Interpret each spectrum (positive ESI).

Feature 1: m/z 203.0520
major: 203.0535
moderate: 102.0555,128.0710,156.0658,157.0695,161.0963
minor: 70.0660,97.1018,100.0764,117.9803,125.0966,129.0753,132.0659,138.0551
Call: No formula scored well. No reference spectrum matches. RT = 2 s

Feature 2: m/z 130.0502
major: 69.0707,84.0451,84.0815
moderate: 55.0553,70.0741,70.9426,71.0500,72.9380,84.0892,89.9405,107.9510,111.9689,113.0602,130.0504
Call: Composition C5H8NO3+; not identified further. Much of the strong signal is not assigned to this ion. RT = 73 s

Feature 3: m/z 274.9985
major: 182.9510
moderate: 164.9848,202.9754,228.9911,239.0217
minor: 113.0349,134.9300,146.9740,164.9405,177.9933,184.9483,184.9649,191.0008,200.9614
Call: Reads as inorganic or metal-containing ion. RT = 104 s

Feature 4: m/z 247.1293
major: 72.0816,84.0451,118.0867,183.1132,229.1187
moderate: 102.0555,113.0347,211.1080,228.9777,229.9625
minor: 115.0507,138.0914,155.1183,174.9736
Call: Tentatively H-glu-val-oh, CC(C)C(NC(=O)C(N)CCC(=O)O)C(=O)O or a related isomer (C10H18N2O5, [M+H]+). RT = 104 s.
Chance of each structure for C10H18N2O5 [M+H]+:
- H-glu-val-oh, CC(C)C(NC(=O)C(N)CCC(=O)O)C(=O)O, p=0.63
- gamma-glutamylvaline, CC(C)C(NC(=O)CCC(N)C(=O)O)C(=O)O, p=0.04
- something else, p=0.33
Annotated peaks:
- m/z 72.0816 C4H10N+
- m/z 84.0451 C4H6NO+
- m/z 102.0555 C4H8NO2+
- m/z 113.0347 C4H5N2O2+
- m/z 118.0867 C5H12NO2+
- m/z 183.1132 C9H15N2O2+ (loss of CH2O2 + H2O)
- m/z 211.1080 C10H15N2O3+ (loss of 2 H2O)
- m/z 229.1187 C10H17N2O4+ (loss of H2O)

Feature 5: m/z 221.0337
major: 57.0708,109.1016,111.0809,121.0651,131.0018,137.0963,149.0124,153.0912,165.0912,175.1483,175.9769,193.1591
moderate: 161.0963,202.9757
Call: Precursor loses C2H7N to 175.9769. Low-mass fragments fit 57.0708 C4H9+. No formula scored well. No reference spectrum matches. RT = 105 s

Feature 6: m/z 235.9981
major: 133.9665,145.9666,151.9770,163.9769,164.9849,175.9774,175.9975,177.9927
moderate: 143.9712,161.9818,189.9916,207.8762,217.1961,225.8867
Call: Reads as inorganic or metal-containing ion. RT = 136 s

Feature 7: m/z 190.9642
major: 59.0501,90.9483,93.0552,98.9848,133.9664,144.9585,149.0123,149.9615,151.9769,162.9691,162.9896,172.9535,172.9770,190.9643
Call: Reads as inorganic or metal-containing ion. RT = 221 s

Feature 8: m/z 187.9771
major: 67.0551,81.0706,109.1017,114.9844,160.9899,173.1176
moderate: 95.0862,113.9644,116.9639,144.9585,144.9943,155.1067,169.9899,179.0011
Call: Likely iron adduct ion: FeC5H8O4+. RT = 253 s

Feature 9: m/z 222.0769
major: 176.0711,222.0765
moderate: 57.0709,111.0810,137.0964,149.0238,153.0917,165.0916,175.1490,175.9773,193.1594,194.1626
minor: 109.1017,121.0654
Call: Best ion formula, uncertain: C11H12NO4+. RT = 392 s

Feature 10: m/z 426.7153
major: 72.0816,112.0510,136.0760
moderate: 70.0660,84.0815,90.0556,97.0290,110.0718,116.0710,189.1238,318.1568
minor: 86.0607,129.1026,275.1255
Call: Low-mass fragments fit 116.0710 C5H10NO2+, 112.0510 C4H6N3O+, 110.0718 C5H8N3+, 97.0290 C5H5O2+, 90.0556 C3H8NO2+, 84.0815 C5H10N+, 72.0816 C4H10N+, 70.0660 C4H8N+. No formula scored well. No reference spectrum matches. RT = 399 s

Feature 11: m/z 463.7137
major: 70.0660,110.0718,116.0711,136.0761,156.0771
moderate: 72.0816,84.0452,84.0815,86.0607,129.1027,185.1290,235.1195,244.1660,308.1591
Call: Low-mass fragments fit 156.0771 C6H10N3O2+, 116.0711 C5H10NO2+, 110.0718 C5H8N3+, 86.0607 C4H8NO+, 84.0815 C5H10N+, 84.0452 C4H6NO+, 72.0816 C4H10N+, 70.0660 C4H8N+. No formula scored well. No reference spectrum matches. RT = 405 s

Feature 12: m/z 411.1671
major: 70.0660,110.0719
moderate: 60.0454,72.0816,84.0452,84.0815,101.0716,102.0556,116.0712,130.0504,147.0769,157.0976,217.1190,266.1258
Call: Low-mass fragments fit 147.0769 C5H11N2O3+, 130.0504 C5H8NO3+, 116.0712 C5H10NO2+, 102.0556 C4H8NO2+, 101.0716 C4H9N2O+, 84.0815 C5H10N+, 84.0452 C4H6NO+, 72.0816 C4H10N+, 70.0660 C4H8N+, 60.0454 C2H6NO+. Tentative formulas, best first: C21H23N4O5+ (score 0.38, explains 96%). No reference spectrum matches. RT = 407 s

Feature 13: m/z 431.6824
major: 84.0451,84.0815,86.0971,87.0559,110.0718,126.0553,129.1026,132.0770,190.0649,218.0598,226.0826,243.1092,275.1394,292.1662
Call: Low-mass fragments fit 110.0718 C5H8N3+, 87.0559 C3H7N2O+, 86.0971 C5H12N+, 84.0815 C5H10N+, 84.0451 C4H6NO+. No formula scored well. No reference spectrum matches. RT = 407 s

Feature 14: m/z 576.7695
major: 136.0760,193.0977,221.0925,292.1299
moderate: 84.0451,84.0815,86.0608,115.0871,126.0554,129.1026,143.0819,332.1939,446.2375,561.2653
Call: Low-mass fragments fit 143.0819 C6H11N2O2+, 115.0871 C5H11N2O+, 86.0608 C4H8NO+, 84.0815 C5H10N+, 84.0451 C4H6NO+. No formula scored well. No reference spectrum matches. RT = 407 s

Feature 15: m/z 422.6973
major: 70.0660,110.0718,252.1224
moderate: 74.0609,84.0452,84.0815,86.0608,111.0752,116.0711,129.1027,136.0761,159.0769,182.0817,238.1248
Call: Low-mass fragments fit 159.0769 C6H11N2O3+, 116.0711 C5H10NO2+, 110.0718 C5H8N3+, 86.0608 C4H8NO+, 84.0815 C5H10N+, 84.0452 C4H6NO+, 74.0609 C3H8NO+, 70.0660 C4H8N+. No formula scored well. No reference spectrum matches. RT = 407 s

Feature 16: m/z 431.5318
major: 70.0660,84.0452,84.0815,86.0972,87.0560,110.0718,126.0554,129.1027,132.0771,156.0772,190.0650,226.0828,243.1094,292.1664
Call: Low-mass fragments fit 156.0772 C6H10N3O2+, 87.0560 C3H7N2O+, 86.0972 C5H12N+, 84.0815 C5H10N+, 84.0452 C4H6NO+, 70.0660 C4H8N+. No formula scored well. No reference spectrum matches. RT = 408 s

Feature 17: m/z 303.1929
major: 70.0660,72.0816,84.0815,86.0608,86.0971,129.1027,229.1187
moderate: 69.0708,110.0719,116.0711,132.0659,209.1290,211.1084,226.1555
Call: Low-mass fragments fit 132.0659 C5H10NO3+, 116.0711 C5H10NO2+, 86.0971 C5H12N+, 86.0608 C4H8NO+, 84.0815 C5H10N+, 72.0816 C4H10N+, 70.0660 C4H8N+, 69.0708 C5H9+. No formula scored well. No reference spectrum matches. RT = 409 s

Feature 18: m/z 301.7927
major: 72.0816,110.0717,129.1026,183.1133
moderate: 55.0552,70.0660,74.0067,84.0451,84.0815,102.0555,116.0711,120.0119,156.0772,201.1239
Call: Low-mass fragments fit 84.0815 C5H10N+, 84.0451 C4H6NO+, 72.0816 C4H10N+, 70.0660 C4H8N+, 55.0552 C4H7+. No formula scored well. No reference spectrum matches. RT = 409 s

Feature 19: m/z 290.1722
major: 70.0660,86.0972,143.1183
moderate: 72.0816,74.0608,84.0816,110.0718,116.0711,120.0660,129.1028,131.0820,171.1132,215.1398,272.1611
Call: Best ion formula, uncertain: C12H24N3O5+. This scan alone may not settle the call. RT = 415 s.
Annotated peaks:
- m/z 70.0660 C4H8N+
- m/z 72.0816 C4H10N+
- m/z 74.0608 C3H8NO+
- m/z 84.0816 C5H10N+
- m/z 86.0972 C5H12N+
- m/z 110.0718 C5H8N3+
- m/z 116.0711 C5H10NO2+
- m/z 120.0660 C4H10NO3+
- m/z 129.1028 C6H13N2O+
- m/z 131.0820 C5H11N2O2+
- m/z 143.1183 C7H15N2O+
- m/z 171.1132 C8H15N2O2+
- m/z 215.1398 C10H19N2O3+ (loss of C2H5NO2)
- m/z 272.1611 C12H22N3O4+ (loss of H2O)

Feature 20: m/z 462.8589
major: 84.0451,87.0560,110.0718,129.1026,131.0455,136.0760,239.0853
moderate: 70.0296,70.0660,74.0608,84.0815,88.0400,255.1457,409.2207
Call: Low-mass fragments fit 110.0718 C5H8N3+, 88.0400 C3H6NO2+, 87.0560 C3H7N2O+, 84.0815 C5H10N+, 84.0451 C4H6NO+, 74.0608 C3H8NO+, 70.0660 C4H8N+, 70.0296 C3H4NO+. No formula scored well. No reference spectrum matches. RT = 419 s

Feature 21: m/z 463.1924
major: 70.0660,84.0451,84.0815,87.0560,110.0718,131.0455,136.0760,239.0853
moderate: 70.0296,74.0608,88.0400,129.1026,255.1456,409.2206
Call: Low-mass fragments fit 110.0718 C5H8N3+, 88.0400 C3H6NO2+, 87.0560 C3H7N2O+, 84.0815 C5H10N+, 84.0451 C4H6NO+, 74.0608 C3H8NO+, 70.0660 C4H8N+, 70.0296 C3H4NO+. No formula scored well. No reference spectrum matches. RT = 419 s

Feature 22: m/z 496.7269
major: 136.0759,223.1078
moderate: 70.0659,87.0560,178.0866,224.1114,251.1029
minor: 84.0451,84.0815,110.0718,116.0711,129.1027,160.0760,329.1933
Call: Low-mass fragments fit 87.0560 C3H7N2O+, 70.0659 C4H8N+. No formula scored well. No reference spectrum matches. RT = 420 s

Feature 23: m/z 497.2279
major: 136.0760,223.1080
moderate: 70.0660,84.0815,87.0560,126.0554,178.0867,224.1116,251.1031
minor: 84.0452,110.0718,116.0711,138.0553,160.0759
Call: Low-mass fragments fit 87.0560 C3H7N2O+, 84.0815 C5H10N+, 70.0660 C4H8N+. No formula scored well. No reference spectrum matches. RT = 421 s

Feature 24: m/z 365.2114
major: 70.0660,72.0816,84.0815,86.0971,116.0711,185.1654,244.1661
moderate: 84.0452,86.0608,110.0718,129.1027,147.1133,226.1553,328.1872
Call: Low-mass fragments fit 147.1133 C6H15N2O2+, 116.0711 C5H10NO2+, 86.0971 C5H12N+, 86.0608 C4H8NO+, 84.0815 C5H10N+, 84.0452 C4H6NO+, 72.0816 C4H10N+, 70.0660 C4H8N+. No formula scored well. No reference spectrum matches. RT = 422 s

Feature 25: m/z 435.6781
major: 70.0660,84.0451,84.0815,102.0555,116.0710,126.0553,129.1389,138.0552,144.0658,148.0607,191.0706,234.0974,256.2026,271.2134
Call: Low-mass fragments fit 144.0658 C6H10NO3+, 129.1389 C7H17N2+, 116.0710 C5H10NO2+, 102.0555 C4H8NO2+, 84.0815 C5H10N+, 84.0451 C4H6NO+, 70.0660 C4H8N+. No formula scored well. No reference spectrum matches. RT = 424 s

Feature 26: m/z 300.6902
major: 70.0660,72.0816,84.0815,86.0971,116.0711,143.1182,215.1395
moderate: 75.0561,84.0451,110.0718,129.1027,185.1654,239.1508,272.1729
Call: Low-mass fragments fit 86.0971 C5H12N+, 84.0815 C5H10N+, 84.0451 C4H6NO+, 75.0561 C2H7N2O+, 72.0816 C4H10N+, 70.0660 C4H8N+. No formula scored well. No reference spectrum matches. RT = 433 s

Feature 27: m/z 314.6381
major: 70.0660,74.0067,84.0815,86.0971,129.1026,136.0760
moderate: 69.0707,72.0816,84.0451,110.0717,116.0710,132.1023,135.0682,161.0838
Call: Low-mass fragments fit 110.0717 C5H8N3+, 86.0971 C5H12N+, 84.0815 C5H10N+, 84.0451 C4H6NO+, 72.0816 C4H10N+, 70.0660 C4H8N+, 69.0707 C5H9+. No formula scored well. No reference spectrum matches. RT = 437 s

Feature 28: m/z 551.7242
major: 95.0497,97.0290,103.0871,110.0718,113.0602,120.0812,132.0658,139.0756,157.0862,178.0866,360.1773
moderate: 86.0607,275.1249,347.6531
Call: Low-mass fragments fit 132.0658 C5H10NO3+, 120.0812 C8H10N+, 110.0718 C5H8N3+, 103.0871 C4H11N2O+, 97.0290 C5H5O2+, 95.0497 C6H7O+, 86.0607 C4H8NO+. No formula scored well. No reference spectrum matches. RT = 437 s

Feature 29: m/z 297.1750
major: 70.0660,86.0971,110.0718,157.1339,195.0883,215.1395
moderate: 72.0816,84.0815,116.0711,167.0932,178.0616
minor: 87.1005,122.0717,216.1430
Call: Low-mass fragments fit 86.0971 C5H12N+, 84.0815 C5H10N+, 72.0816 C4H10N+, 70.0660 C4H8N+. No formula scored well. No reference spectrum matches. RT = 437 s

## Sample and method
Organism or sample type: Mus musculus
Instrument: Q-Exactive
Study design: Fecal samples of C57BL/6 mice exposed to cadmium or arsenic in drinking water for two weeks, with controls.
Medium: drinking water
Time: 2 weeks exposure
Material: feces
Strain: C57BL/6
Method: nanoLC Q-Exactive positive DDA
Title: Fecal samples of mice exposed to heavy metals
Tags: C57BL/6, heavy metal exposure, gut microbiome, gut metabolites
